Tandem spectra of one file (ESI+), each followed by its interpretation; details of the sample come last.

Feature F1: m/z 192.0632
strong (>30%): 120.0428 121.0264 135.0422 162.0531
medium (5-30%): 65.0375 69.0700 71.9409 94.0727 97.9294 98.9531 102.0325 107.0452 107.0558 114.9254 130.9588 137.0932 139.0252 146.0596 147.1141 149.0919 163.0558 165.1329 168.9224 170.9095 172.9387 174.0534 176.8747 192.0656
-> Ion formula probably C10H10NO3+. Estimated probability 0.60. Retention time: 12.7 min.
Fragment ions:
  m/z 65.0375 C5H5+
  m/z 102.0325 C7H4N+ (loss of C3H6O3)
  m/z 120.0428 C7H6NO+ (loss of C3H4O2)
  m/z 121.0264 C7H5O2+ (loss of C3H5NO)
  m/z 135.0422 C8H7O2+ (loss of C2H3NO)
  m/z 139.0252 C6H5NO3+•
  m/z 146.0596 C9H8NO+ (loss of CH2O2)
  m/z 162.0531 C9H8NO2+ (loss of CH2O)
  m/z 174.0534 C10H8NO2+ (loss of H2O)
  m/z 192.0656 C10H10NO3+ (precursor)

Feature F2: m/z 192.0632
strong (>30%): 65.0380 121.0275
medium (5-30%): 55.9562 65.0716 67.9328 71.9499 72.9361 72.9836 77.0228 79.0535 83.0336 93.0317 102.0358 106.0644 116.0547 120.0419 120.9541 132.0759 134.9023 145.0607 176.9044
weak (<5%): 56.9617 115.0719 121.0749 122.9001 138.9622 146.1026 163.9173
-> Ion formula probably C10H10NO3+. A better scan would help confirm this. Estimated probability 0.78. Retention time: 12.7 min.
Fragment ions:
  m/z 65.0380 C5H5+
  m/z 77.0228 C2H5O3+
  m/z 79.0535 C6H7+
  m/z 93.0317 C6H5O+ (loss of C4H5NO2)
  m/z 106.0644 C7H8N+ (loss of C3H2O3)
  m/z 121.0275 C7H5O2+ (loss of C3H5NO)

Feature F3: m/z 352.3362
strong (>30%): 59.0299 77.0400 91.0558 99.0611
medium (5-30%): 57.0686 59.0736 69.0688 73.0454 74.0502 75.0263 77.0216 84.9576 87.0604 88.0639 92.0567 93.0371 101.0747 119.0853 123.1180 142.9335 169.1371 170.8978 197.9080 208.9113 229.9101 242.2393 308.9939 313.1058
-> Low-mass fragments fit 119.0853 C9H11+, 77.0216 C2H5O3+, 69.0688 C5H9+, 57.0686 C4H9+. Retention time: 12.8 min.

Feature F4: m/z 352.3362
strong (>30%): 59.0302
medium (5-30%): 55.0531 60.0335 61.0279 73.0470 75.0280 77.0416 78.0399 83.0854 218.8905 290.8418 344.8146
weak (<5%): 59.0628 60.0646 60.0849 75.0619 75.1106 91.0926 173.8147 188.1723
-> Low-mass fragments fit 83.0854 C6H11+, 61.0279 C2H5O2+, 55.0531 C4H7+. Retention time: 12.8 min.

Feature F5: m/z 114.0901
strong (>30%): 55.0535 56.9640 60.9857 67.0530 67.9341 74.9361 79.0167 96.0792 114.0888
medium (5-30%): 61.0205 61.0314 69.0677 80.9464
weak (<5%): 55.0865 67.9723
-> Neutral losses: H2O to 96.0792. Low-mass fragments fit 67.0530 C5H7+, 55.0535 C4H7+. Retention time: 12.8 min.

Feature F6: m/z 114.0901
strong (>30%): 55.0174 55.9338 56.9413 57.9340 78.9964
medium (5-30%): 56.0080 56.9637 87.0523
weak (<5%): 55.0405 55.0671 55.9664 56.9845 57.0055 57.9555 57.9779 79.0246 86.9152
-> Likely inorganic or metal-containing ion. Estimated probability 0.80. Retention time: 12.8 min.

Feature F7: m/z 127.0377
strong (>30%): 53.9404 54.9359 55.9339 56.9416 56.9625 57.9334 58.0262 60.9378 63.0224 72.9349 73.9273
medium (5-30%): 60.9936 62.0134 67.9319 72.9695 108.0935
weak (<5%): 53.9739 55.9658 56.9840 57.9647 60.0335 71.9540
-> Ion formula probably C6H7O3+. A better scan would help confirm this. Much of the strong signal is not assigned to this ion. Retention time: 12.8 min.

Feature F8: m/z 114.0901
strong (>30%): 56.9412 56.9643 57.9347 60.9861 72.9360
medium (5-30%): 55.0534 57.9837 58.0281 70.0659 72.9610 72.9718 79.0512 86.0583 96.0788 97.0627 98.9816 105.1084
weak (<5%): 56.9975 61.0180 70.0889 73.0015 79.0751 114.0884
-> Likely formula C6H11NO ([M+H]+, ion C6H12NO+). Much of the strong signal is not assigned to this ion. Retention time: 12.9 min.

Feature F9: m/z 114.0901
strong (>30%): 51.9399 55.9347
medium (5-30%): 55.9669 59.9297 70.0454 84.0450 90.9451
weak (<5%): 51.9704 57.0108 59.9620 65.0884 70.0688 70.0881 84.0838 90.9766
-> Ion formula probably C6H12NO+. A better scan would help confirm this. Much of the strong signal is not assigned to this ion. Retention time: 12.9 min.

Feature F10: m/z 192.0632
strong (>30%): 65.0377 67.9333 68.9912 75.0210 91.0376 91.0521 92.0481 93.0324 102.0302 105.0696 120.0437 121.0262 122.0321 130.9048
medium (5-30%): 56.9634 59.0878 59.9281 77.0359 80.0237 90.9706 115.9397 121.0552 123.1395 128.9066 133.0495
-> Ion formula probably C10H10NO3+. A better scan would help confirm this. Much of the strong signal is not assigned to this ion. Retention time: 12.9 min.

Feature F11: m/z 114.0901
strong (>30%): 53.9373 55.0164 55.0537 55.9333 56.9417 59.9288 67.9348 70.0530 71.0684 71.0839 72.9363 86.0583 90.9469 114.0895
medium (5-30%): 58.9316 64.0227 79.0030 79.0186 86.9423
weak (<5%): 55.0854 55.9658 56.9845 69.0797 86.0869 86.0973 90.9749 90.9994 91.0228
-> Likely formula C6H11NO ([M+H]+, ion C6H12NO+). Much of the strong signal is not assigned to this ion. Retention time: 13.0 min.

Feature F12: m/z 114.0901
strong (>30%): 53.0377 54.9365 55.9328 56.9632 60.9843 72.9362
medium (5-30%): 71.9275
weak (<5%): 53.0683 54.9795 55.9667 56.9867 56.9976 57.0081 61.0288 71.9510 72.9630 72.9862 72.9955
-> Likely inorganic or metal-containing ion. Estimated probability 0.80. Retention time: 13.0 min.

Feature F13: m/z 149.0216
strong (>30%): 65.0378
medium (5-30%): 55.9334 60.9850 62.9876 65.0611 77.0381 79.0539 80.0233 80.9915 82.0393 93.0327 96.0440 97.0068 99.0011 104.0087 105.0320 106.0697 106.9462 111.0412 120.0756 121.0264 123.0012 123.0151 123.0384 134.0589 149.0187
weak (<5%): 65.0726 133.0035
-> Ion formula probably C8H5O3+. Estimated probability 0.85. Retention time: 13.0 min.
Fragment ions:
  m/z 65.0378 C5H5+ (loss of C3O3)
  m/z 77.0381 C6H5+ (loss of C2O3)
  m/z 93.0327 C6H5O+ (loss of C2O2)
  m/z 105.0320 C7H5O+ (loss of CO2)
  m/z 121.0264 C7H5O2+ (loss of CO)

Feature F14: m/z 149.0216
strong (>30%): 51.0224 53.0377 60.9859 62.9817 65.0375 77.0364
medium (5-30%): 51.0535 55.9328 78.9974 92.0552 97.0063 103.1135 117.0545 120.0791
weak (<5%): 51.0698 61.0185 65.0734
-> Low-mass fragments fit 65.0375 C5H5+, 53.0377 C4H5+, 51.0224 C4H3+. Retention time: 13.0 min.

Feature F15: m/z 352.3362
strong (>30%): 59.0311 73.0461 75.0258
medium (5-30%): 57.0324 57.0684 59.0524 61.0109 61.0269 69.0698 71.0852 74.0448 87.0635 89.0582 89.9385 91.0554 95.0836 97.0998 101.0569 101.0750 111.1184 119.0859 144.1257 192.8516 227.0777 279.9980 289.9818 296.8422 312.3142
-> Low-mass fragments fit 97.0998 C7H13+, 89.0582 C4H9O2+, 71.0852 C5H11+, 69.0698 C5H9+, 61.0269 C2H5O2+, 57.0684 C4H9+, 57.0324 C3H5O+. Retention time: 13.1 min.

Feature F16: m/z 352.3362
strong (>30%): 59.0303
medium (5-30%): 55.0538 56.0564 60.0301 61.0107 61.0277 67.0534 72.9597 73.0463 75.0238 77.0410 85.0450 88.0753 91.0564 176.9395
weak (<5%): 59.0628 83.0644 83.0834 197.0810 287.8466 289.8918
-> Low-mass fragments fit 88.0753 C4H10NO+, 67.0534 C5H7+, 61.0277 C2H5O2+, 55.0538 C4H7+. Retention time: 13.1 min.

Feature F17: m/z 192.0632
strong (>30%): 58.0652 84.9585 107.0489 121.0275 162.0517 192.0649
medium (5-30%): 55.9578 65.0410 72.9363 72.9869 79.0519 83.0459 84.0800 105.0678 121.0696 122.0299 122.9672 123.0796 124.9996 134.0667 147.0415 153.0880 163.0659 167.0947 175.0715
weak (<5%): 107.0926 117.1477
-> Ion formula probably C10H10NO3+. A better scan would help confirm this. Retention time: 13.1 min.

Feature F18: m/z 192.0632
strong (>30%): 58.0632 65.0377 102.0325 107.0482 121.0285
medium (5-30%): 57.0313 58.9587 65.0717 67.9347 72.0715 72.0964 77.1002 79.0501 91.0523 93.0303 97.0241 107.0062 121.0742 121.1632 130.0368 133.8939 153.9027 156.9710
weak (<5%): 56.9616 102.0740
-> Ion formula probably C10H10NO3+. A better scan would help confirm this. Retention time: 13.1 min.

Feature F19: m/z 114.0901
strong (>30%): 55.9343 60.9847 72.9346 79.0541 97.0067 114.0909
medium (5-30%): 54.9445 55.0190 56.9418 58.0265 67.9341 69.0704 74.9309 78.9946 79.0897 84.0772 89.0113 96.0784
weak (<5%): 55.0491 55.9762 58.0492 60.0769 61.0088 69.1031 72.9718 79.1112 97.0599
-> Ion formula probably C6H12NO+. A better scan would help confirm this. Much of the strong signal is not assigned to this ion. Retention time: 13.2 min.

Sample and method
Sample origin: Brachypodium distachyon
Instrument: 6520 Quadrupole Time-of-Flight LC/MS
Study design: Brachypodium distachyon was grown semihydroponically with or without Pseudomonas fluorescens SBW25 and with or without iron in the watering solution. The growth solution (exometabolome) was analysed to see how iron deprivation and the bacterium change exuded metabolites such as phytosiderophores.
Preparation in this study: Nutrient solution centrifuged, 1.6 mL dried and redissolved in 100 uL water; 20 uL injected on C18 (Hypersil Gold AQ) column, water/acetonitrile formic acid gradient, Agilent 6520 qTOF, positive mode, m/z 100-1500.
Material: plant growth solution
Strain: Bd21 and SBW25
Study: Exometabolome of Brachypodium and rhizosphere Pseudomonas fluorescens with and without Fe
